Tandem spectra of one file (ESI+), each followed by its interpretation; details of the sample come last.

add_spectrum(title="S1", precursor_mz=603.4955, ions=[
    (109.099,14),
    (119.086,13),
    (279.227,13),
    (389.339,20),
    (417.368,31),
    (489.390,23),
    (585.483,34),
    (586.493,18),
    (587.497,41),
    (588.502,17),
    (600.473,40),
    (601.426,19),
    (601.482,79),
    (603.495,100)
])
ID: Ion formula probably C38H67O5+. Observed at 12.7 min.

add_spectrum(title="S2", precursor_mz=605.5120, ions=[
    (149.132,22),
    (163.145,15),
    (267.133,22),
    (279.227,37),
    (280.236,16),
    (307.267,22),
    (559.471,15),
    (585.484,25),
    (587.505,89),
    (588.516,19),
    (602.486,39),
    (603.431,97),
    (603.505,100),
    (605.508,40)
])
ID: Ion formula probably C38H69O5+. Observed at 12.6 min.

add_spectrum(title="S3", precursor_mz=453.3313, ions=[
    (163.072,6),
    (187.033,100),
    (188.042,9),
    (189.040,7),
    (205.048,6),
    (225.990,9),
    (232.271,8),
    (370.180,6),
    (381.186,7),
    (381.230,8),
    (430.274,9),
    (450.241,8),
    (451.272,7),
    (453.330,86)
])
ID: Ion formula probably C30H45O3+. A better scan would help confirm this. Much of the strong signal is not assigned to this ion. Observed at 12.7 min.

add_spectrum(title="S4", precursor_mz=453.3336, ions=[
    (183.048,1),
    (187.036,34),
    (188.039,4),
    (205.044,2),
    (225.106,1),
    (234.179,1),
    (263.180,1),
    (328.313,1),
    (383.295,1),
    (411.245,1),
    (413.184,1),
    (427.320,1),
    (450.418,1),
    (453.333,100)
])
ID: Ion formula probably C30H45O3+. A better scan would help confirm this. (p = 0.70). Observed at 12.9 min.
Assigned peaks: 187.036 C11H7O3+; 453.333 C30H45O3+ precursor

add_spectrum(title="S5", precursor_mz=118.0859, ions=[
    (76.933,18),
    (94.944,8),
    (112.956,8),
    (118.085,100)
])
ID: Ion formula probably C5H12NO2+. A better scan would help confirm this. Observed at 12.8 min.

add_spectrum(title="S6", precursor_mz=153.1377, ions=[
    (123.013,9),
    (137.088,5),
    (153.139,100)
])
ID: Ion formula probably C9H17N2+. A better scan would help confirm this. Observed at 12.8 min.

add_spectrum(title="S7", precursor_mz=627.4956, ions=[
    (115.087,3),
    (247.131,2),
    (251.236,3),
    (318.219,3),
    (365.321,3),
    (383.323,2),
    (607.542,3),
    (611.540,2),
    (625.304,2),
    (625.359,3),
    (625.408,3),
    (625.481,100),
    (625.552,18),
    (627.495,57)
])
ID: Ion formula probably C40H67O5+. A better scan would help confirm this. Observed at 12.9 min.

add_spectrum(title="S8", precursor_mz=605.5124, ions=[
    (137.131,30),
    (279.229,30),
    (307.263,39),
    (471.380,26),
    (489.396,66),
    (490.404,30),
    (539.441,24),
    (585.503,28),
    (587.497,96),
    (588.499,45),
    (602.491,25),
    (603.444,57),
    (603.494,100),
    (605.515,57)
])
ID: Ion formula probably C38H69O5+. Observed at 12.7 min.

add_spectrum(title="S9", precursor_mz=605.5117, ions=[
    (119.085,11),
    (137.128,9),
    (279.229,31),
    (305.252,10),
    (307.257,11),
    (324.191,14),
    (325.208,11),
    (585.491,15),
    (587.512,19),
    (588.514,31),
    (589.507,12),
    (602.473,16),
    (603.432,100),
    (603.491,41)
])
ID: Ion formula probably C38H69O5+. A better scan would help confirm this. Much of the strong signal is not assigned to this ion. Observed at 12.6 min.

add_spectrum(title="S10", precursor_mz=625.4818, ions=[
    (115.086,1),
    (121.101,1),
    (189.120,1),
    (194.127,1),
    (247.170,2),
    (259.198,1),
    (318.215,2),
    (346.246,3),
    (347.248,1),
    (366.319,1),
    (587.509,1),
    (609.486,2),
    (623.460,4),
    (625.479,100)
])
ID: Ion formula probably C40H65O5+. A better scan would help confirm this. Observed at 12.6 min.

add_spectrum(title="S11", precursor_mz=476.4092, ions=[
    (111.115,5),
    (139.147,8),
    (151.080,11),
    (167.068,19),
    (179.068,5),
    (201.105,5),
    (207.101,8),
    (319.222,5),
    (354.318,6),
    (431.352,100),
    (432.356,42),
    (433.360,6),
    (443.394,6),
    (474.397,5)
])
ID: Ion formula probably C30H54NO3+. A better scan would help confirm this. (p = 0.75). Observed at 12.9 min.
Assigned peaks: 111.115 C8H15+; 139.147 C10H19+; 167.068 C9H11O3+; 179.068 C10H11O3+; 207.101 C12H15O3+; 319.222 C20H31O3+; 431.352 C28H47O3+

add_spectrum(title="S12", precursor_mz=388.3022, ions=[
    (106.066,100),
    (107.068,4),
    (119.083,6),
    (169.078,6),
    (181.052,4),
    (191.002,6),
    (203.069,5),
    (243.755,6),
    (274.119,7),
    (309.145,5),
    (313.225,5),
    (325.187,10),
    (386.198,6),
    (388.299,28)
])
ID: Candidate ion formulas, none certain: C21H42NO5+ (score 0.31, explains 54%). Observed at 12.8 min.

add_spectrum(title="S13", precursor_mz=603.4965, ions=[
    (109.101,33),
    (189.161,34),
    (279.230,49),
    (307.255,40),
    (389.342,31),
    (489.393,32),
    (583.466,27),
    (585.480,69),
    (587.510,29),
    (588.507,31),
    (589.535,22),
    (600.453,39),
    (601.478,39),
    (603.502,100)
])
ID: Ion formula probably C38H67O5+. Observed at 12.7 min.

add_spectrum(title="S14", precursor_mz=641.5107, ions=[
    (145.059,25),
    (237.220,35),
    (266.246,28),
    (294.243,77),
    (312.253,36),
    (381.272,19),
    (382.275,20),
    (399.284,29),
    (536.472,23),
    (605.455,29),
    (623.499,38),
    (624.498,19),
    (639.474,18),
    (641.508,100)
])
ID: [M+H]+ of C36H68N2O7; a weak lead is NAGlySer 15:0/16:0, CCCCCCCCCCCCCCC(=O)OC(CCCCCCCC)CCCCCCC(=O)NCC(=O)NC(CO)C(=O)O or something close to it. Likely class: Carboxylic acids and derivatives. (p = 0.66). Observed at 12.9 min.
Chance of each structure for C36H68N2O7 [M+H]+: 22% NAGlySer 15:0/16:0, CCCCCCCCCCCCCCC(=O)OC(CCCCCCCC)CCCCCCC(=O)NCC(=O)NC(CO)C(=O)O; 18% CC(C)CCCCCCCCCCCC(=O)OC(CCCCCCCCCCC(C)C)CC(=O)NCC(=O)NC(CO)C(=O)O; 16% Topostin D (D640), CCCCCCCCCCCCCC(CC(=O)NCC(=O)NC(CO)C(=O)O)OC(=O)CCCCCCCCCCCC(C)C; 44% other
Assigned peaks: 145.059 C5H9N2O3+; 237.220 C16H29O+; 266.246 C17H32NO+; 294.243 C18H32NO2+; 312.253 C18H34NO3+; 381.272 C21H37N2O4+; 382.275 C18H40NO7+; 399.284 C21H39N2O5+; 623.499 C36H67N2O6+; 641.508 C36H69N2O7+ precursor

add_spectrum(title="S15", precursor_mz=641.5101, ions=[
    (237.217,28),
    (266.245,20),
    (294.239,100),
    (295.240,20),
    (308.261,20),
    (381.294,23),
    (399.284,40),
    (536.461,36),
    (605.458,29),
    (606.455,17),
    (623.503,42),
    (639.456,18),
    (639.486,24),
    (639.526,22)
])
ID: Likely formula C36H68N2O7 ([M+H]+, ion C36H69N2O7+). Likely class: Carboxylic acids and derivatives. A better scan would help confirm this. (p = 0.89). Observed at 12.9 min.
Chance of each structure for C36H68N2O7 [M+H]+: 29% NAGlySer 15:0/16:0, CCCCCCCCCCCCCCC(=O)OC(CCCCCCCC)CCCCCCC(=O)NCC(=O)NC(CO)C(=O)O; 15% CC(C)CCCCCCCCCCCC(=O)OC(CCCCCCCCCCC(C)C)CC(=O)NCC(=O)NC(CO)C(=O)O; 9% Topostin D (D640), CCCCCCCCCCCCCC(CC(=O)NCC(=O)NC(CO)C(=O)O)OC(=O)CCCCCCCCCCCC(C)C; 47% other
Assigned peaks: 266.245 C17H32NO+; 294.239 C18H32NO2+; 399.284 C21H39N2O5+; 536.461 C33H62NO4+; 623.503 C36H67N2O6+

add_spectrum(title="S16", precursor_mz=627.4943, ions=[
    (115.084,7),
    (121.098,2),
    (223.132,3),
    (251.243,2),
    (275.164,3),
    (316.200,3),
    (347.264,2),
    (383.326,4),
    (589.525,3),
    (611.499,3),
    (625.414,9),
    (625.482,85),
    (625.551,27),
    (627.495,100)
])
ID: Ion formula probably C40H67O5+. A better scan would help confirm this. Observed at 12.9 min.

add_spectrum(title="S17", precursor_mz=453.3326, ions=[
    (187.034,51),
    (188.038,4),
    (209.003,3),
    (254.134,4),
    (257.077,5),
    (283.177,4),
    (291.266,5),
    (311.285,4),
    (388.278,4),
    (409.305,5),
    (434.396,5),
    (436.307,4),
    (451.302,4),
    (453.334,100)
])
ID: Ion formula probably C30H45O3+. A better scan would help confirm this. Observed at 12.8 min.

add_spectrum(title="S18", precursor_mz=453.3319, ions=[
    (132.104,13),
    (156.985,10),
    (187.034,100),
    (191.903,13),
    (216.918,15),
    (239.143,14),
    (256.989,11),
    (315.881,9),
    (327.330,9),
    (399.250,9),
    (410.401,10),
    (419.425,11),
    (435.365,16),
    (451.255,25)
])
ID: Ion formula probably C30H45O3+. A better scan would help confirm this. Much of the strong signal is not assigned to this ion. Observed at 12.7 min.

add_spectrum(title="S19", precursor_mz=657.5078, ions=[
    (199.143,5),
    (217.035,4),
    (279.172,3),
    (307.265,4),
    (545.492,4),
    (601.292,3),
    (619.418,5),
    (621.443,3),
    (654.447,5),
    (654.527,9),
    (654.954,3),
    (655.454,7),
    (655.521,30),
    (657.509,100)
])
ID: Ion formula probably C39H70NaO6+. A better scan would help confirm this. Observed at 12.7 min.

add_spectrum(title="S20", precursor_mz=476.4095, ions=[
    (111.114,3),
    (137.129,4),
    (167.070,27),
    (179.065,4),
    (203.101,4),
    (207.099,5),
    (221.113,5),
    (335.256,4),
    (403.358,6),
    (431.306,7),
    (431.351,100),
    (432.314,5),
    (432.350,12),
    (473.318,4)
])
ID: Ion formula probably C30H54NO3+. A better scan would help confirm this. (p = 0.74). Observed at 12.9 min.
Assigned peaks: 167.070 C9H11O3+; 207.099 C12H15O3+; 403.358 C27H47O2+; 431.351 C28H47O3+

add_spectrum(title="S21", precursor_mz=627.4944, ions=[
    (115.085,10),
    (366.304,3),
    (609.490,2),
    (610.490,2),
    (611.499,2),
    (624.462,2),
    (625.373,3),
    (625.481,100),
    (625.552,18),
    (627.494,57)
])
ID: Ion formula probably C40H67O5+. A better scan would help confirm this. Observed at 12.8 min.

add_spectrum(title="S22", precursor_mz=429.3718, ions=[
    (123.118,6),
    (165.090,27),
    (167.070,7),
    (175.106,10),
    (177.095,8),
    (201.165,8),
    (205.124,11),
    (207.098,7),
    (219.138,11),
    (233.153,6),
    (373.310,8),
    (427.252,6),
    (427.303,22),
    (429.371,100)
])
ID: Ion formula probably C29H49O2+. Observed at 12.9 min.

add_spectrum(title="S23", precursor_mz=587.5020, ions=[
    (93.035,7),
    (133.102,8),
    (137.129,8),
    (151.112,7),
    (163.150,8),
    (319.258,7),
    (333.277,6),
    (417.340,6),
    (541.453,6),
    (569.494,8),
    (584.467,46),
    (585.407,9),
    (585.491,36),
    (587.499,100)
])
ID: Ion formula probably C38H67O4+. Observed at 12.5 min.

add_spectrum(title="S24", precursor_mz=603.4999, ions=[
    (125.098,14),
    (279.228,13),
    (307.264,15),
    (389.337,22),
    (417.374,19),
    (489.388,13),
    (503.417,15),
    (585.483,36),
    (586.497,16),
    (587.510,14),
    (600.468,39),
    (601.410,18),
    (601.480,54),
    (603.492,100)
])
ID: Ion formula probably C38H67O5+. A better scan would help confirm this. Observed at 12.8 min.

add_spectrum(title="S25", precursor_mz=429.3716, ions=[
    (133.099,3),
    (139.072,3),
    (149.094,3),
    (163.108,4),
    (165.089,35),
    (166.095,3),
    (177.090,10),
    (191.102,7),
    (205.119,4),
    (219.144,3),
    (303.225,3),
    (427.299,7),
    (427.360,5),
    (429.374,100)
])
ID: Composition C29H49O2+; not identified further. A better scan would help confirm this. (p = 0.97). Observed at 12.8 min.
Assigned peaks: 133.099 C10H13+; 149.094 C10H13O+; 165.089 C10H13O2+; 177.090 C11H13O2+; 205.119 C13H17O2+; 429.374 C29H49O2+ precursor

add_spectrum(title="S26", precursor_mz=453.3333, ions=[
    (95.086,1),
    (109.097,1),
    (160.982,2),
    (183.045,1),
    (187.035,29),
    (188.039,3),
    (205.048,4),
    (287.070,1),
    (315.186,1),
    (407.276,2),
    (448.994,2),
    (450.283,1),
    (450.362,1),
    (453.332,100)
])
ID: Ion formula probably C30H45O3+. A better scan would help confirm this. Observed at 12.8 min.

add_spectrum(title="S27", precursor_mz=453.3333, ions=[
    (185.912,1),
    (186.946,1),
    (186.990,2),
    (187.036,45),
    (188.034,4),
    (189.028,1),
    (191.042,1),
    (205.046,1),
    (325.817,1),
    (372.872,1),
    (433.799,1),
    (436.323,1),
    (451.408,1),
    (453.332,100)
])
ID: Ion formula probably C30H45O3+. A better scan would help confirm this. Observed at 12.8 min.

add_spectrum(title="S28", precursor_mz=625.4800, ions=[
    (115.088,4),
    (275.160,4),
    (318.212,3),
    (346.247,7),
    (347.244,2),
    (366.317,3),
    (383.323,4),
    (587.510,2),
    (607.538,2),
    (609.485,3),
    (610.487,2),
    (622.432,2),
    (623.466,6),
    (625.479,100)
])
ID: Ion formula probably C40H65O5+. A better scan would help confirm this. Observed at 12.7 min.

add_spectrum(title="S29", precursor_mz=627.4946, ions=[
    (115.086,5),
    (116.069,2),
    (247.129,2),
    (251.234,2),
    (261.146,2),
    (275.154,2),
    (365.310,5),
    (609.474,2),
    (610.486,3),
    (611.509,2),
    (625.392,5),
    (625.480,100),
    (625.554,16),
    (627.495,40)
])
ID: Ion formula probably C38H68NaO5+. A better scan would help confirm this. Observed at 12.8 min.

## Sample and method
Source: Mus musculus
Mass spectrometer: maXis
Preparation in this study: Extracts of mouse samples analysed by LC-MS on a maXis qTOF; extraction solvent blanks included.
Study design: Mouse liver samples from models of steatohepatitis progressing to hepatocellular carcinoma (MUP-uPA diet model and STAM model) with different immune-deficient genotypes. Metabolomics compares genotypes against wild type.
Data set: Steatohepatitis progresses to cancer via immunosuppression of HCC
Tags: HCC, NAFLD, NASH
